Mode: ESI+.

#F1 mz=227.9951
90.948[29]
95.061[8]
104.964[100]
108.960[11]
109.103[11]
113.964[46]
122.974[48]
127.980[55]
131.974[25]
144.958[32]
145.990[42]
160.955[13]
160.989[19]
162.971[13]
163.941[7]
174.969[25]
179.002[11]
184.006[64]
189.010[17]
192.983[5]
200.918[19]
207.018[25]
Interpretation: Likely inorganic or metal-containing ion. Elutes at 0.8 min.

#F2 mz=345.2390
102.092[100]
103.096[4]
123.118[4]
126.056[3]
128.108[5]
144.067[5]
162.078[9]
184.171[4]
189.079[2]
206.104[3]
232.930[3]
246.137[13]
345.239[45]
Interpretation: Likely formula C17H32N2O5 ([M+H]+, ion C17H33N2O5+). Elutes at 0.6 min.
Chance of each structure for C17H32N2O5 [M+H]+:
  0.15 CC1(C)CC(OC(=O)CCC(=O)OCCN)CC(C)(C)N1CCO (in silico)
  0.85 none of these

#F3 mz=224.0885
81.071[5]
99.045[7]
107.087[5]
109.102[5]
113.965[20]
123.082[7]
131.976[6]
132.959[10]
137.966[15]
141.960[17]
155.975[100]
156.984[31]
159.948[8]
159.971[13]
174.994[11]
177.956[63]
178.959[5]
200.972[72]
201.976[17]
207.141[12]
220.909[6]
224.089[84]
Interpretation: The ion is C9H15NNaO4+. This ion alone may not settle the call. Some main peaks are unassigned, so the spectrum may be mixed. Elutes at 0.7 min.

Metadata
Listed for the study as a whole: Homo sapiens, environmental samples
Instrument: Orbitrap (Q-Exactive)
Preparation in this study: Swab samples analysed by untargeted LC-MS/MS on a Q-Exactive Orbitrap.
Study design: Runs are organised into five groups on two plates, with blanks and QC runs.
Material: swab
